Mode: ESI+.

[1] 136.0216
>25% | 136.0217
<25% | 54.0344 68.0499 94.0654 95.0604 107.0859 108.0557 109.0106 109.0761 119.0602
Tentative composition C7H6NS+. It comes off at 561 s.

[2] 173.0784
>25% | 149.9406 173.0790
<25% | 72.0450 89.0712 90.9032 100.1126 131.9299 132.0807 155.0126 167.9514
Reads as inorganic or metal-containing ion. It comes off at 561 s.

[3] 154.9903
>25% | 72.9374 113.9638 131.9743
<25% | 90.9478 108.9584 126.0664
Reads as inorganic or metal-containing ion. It comes off at 562 s.

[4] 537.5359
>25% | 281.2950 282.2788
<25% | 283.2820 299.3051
Tentatively N-[2-(hexadecanoylamino)ethyl]hexadecanamide, CCCCCCCCCCCCCCCC(=O)NCCNC(=O)CCCCCCCCCCCCCCC or a related isomer (C34H68N2O2, [M+H]+). Likely class: Fatty Acyls. It comes off at 562 s.
Structure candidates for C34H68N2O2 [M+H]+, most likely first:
  68% N-[2-(hexadecanoylamino)ethyl]hexadecanamide, CCCCCCCCCCCCCCCC(=O)NCCNC(=O)CCCCCCCCCCCCCCC
  32% something else
Assigned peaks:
  299.3051 C18H39N2O+
  282.2788 C18H36NO+
  281.2950 C18H37N2+

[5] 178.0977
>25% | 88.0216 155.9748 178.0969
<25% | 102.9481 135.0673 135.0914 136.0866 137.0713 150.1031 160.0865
Tentative composition C9H12N3O+. This spectrum alone may not be enough to confirm it. It comes off at 563 s.

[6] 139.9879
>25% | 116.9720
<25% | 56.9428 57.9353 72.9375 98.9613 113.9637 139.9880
Reads as inorganic or metal-containing ion. It comes off at 565 s.

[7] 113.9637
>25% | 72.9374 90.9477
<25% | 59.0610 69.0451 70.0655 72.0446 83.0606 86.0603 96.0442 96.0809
Probably not a sample metabolite as such: iron adduct ion, FeC2H4NO+. It comes off at 566 s.

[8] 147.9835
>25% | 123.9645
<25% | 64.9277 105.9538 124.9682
Reads as inorganic or metal-containing ion. It comes off at 571 s.

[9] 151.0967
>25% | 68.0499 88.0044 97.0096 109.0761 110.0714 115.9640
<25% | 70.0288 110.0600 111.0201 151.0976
No annotation. It comes off at 571 s.

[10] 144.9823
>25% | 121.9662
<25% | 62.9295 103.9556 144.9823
Reads as inorganic or metal-containing ion. It comes off at 572 s.

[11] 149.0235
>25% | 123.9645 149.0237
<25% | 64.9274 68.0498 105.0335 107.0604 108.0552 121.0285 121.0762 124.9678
Tentative composition C8H5O3+. It comes off at 573 s.

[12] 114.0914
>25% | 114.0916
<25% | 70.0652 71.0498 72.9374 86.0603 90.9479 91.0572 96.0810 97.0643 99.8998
C6H12NO+; most likely C6H11NO as [M+H]+. No structure assigned. It comes off at 575 s.

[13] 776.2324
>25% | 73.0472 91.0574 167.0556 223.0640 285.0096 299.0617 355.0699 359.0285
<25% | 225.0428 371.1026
Reads as siloxane background ion. It comes off at 576 s.

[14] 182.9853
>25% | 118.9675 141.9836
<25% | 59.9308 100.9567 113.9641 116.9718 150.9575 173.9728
Reads as inorganic or metal-containing ion. It comes off at 578 s.

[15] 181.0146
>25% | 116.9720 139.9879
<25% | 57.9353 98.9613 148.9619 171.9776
Reads as inorganic or metal-containing ion. It comes off at 581 s.

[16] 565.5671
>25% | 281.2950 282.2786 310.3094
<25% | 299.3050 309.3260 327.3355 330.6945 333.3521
Likely N-[2-(hexadecanoylamino)ethyl]octadecanamide, CCCCCCCCCCCCCCCCCC(=O)NCCNC(=O)CCCCCCCCCCCCCCC or a close isomer (C36H72N2O2, [M+H]+). Likely class: Fatty Acyls. It comes off at 582 s.
Structure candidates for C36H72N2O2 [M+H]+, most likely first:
  73% N-[2-(hexadecanoylamino)ethyl]octadecanamide, CCCCCCCCCCCCCCCCCC(=O)NCCNC(=O)CCCCCCCCCCCCCCC
  27% something else
Assigned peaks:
  333.3521 C24H45+
  310.3094 C20H40NO+
  309.3260 C20H41N2+
  299.3050 C18H39N2O+
  282.2786 C18H36NO+
  281.2950 C18H37N2+

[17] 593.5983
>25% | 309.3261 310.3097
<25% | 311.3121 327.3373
Likely CCCCCCCCCCCCCCCCCC(=O)NCCNC(=O)CCCCCCCCCCCCCCCCC or a close isomer (C38H76N2O2, [M+H]+). Likely class: Fatty Acyls. It comes off at 586 s.
Structure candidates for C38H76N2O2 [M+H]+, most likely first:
  75% CCCCCCCCCCCCCCCCCC(=O)NCCNC(=O)CCCCCCCCCCCCCCCCC
  25% something else
Assigned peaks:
  327.3373 C20H43N2O+
  310.3097 C20H40NO+
  309.3261 C20H41N2+

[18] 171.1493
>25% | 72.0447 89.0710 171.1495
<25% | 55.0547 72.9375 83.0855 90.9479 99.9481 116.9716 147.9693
Tentatively 3-Cyclohexyl-1,1-dimethylurea, CN(C)C(=O)NC1CCCCC1 (C9H18N2O, [M+H]+). It comes off at 589 s.
Structure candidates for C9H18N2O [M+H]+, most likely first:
  58% 3-Cyclohexyl-1,1-dimethylurea, CN(C)C(=O)NC1CCCCC1
  42% something else
Assigned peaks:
  171.1495 C9H19N2O+ precursor
  89.0710 C3H9N2O+ (C6H10 lost)
  83.0855 C6H11+ (C3H8N2O lost)
  72.0447 C3H6NO+ (C6H13N lost)
  55.0547 C4H7+

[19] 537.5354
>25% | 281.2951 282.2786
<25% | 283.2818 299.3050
Tentatively N-[2-(hexadecanoylamino)ethyl]hexadecanamide, CCCCCCCCCCCCCCCC(=O)NCCNC(=O)CCCCCCCCCCCCCCC or a related isomer (C34H68N2O2, [M+H]+). Likely class: Fatty Acyls. It comes off at 592 s.
Structure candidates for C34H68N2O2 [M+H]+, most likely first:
  68% N-[2-(hexadecanoylamino)ethyl]hexadecanamide, CCCCCCCCCCCCCCCC(=O)NCCNC(=O)CCCCCCCCCCCCCCC
  32% something else
Assigned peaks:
  299.3050 C18H39N2O+
  282.2786 C18H36NO+
  281.2951 C18H37N2+

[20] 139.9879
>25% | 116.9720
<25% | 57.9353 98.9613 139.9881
Reads as inorganic or metal-containing ion. It comes off at 595 s.

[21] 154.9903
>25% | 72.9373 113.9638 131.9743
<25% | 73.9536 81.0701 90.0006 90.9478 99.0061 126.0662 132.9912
Reads as inorganic or metal-containing ion. It comes off at 596 s.

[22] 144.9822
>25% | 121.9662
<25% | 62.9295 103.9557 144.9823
Reads as inorganic or metal-containing ion. It comes off at 603 s.

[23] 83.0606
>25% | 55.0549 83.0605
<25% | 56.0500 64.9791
C4H7N2+; most likely C4H6N2 as [M+H]+. No structure assigned. It comes off at 606 s.

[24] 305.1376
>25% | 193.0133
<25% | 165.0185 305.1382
Tentative composition C17H21O5+. A better scan would help confirm this. It comes off at 610 s.
Structure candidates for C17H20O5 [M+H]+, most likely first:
  19% 2-ethylhexyl 1,3-dioxo-2-benzofuran-5-carboxylate, CCCCC(CC)COC(=O)c1ccc2c(c1)C(=O)OC2=O
  8% octyl 1,3-dioxo-2-benzofuran-5-carboxylate, CCCCCCCCOC(=O)c1ccc2c(c1)C(=O)OC2=O
  3% octan-3-yl 1,3-dioxo-2-benzofuran-5-carboxylate, CCCCCC(CC)OC(=O)c1ccc2c(c1)C(=O)OC2=O
  70% something else
Assigned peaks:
  305.1382 C17H21O5+ precursor
  193.0133 C9H5O5+
  165.0185 C8H5O4+

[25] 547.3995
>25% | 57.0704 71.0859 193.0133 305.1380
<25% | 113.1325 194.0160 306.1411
C33H55O6+; most likely C33H54O6 as [M+H]+. No structure assigned. Likely class: Benzene and substituted derivatives. It comes off at 611 s.
Structure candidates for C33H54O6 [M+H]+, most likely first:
  30% Tris(2-ethylhexyl)trimellitate, CCCCC(CC)COC(=O)c1ccc(C(=O)OCC(CC)CCCC)c(C(=O)OCC(CC)CCCC)c1
  12% tris(6-methylheptyl) benzene-1,2,4-tricarboxylate, CC(C)CCCCCOC(=O)c1ccc(C(=O)OCCCCCC(C)C)c(C(=O)OCCCCCC(C)C)c1
  11% trioctyl benzene-1,2,4-tricarboxylate, CCCCCCCCOC(=O)c1ccc(C(=O)OCCCCCCCC)c(C(=O)OCCCCCCCC)c1
  4% tris(2-ethylhexyl) benzene-1,2,3-tricarboxylate, CCCCC(CC)COC(=O)c1cccc(C(=O)OCC(CC)CCCC)c1C(=O)OCC(CC)CCCC
  4% tris(6-methylheptyl) benzene-1,2,3-tricarboxylate, CC(C)CCCCCOC(=O)c1cccc(C(=O)OCCCCCC(C)C)c1C(=O)OCCCCCC(C)C
  39% something else
Assigned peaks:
  305.1380 C17H21O5+
  193.0133 C9H5O5+
  113.1325 C8H17+
  71.0859 C5H11+
  57.0704 C4H9+

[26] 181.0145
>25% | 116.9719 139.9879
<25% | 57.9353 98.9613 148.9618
Reads as inorganic or metal-containing ion. It comes off at 611 s.

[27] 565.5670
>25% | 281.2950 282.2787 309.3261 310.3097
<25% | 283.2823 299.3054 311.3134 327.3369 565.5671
Likely N-[2-(hexadecanoylamino)ethyl]octadecanamide, CCCCCCCCCCCCCCCCCC(=O)NCCNC(=O)CCCCCCCCCCCCCCC or a close isomer (C36H72N2O2, [M+H]+). Likely class: Fatty Acyls. It comes off at 612 s.
Structure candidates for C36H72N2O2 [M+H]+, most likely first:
  73% N-[2-(hexadecanoylamino)ethyl]octadecanamide, CCCCCCCCCCCCCCCCCC(=O)NCCNC(=O)CCCCCCCCCCCCCCC
  27% something else
Assigned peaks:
  565.5671 C36H73N2O2+ precursor
  327.3369 C20H43N2O+
  310.3097 C20H40NO+
  309.3261 C20H41N2+
  299.3054 C18H39N2O+
  282.2787 C18H36NO+
  281.2950 C18H37N2+

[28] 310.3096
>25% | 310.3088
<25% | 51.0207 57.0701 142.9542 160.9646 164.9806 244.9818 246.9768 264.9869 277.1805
The ion is C20H40NO+. May be an in-source fragment. It comes off at 615 s.

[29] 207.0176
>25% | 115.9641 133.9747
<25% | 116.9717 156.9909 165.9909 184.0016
Reads as inorganic or metal-containing ion. It comes off at 615 s.

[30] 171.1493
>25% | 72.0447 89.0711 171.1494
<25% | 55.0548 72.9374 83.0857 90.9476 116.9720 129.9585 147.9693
Tentatively 3-Cyclohexyl-1,1-dimethylurea, CN(C)C(=O)NC1CCCCC1 (C9H18N2O, [M+H]+). It comes off at 619 s.
Structure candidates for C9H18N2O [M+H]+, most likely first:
  58% 3-Cyclohexyl-1,1-dimethylurea, CN(C)C(=O)NC1CCCCC1
  42% something else
Assigned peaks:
  171.1494 C9H19N2O+ precursor
  89.0711 C3H9N2O+ (C6H10 lost)
  83.0857 C6H11+ (C3H8N2O lost)
  72.0447 C3H6NO+ (C6H13N lost)
  55.0548 C4H7+

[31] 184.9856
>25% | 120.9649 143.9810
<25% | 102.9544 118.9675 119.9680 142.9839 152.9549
Reads as inorganic or metal-containing ion. It comes off at 621 s.

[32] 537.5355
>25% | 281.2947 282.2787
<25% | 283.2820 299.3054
Tentatively N-[2-(hexadecanoylamino)ethyl]hexadecanamide, CCCCCCCCCCCCCCCC(=O)NCCNC(=O)CCCCCCCCCCCCCCC or a related isomer (C34H68N2O2, [M+H]+). Likely class: Fatty Acyls. It comes off at 623 s.
Structure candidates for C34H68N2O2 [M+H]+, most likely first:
  68% N-[2-(hexadecanoylamino)ethyl]hexadecanamide, CCCCCCCCCCCCCCCC(=O)NCCNC(=O)CCCCCCCCCCCCCCC
  32% something else
Assigned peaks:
  299.3054 C18H39N2O+
  282.2787 C18H36NO+
  281.2947 C18H37N2+

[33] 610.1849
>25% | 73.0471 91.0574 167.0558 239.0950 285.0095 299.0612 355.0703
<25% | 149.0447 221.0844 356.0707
Reads as siloxane background ion. It comes off at 623 s.

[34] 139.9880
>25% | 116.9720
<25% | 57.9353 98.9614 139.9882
Reads as inorganic or metal-containing ion. It comes off at 626 s.

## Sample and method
Acquired on: Q Exactive
Run details: method: C18 reversed-phase UHPLC, Q Exactive, LC-MS/MS; material: Sigma chemical standard mixture; run type: standard
Data set: ONR - Primary - Standards
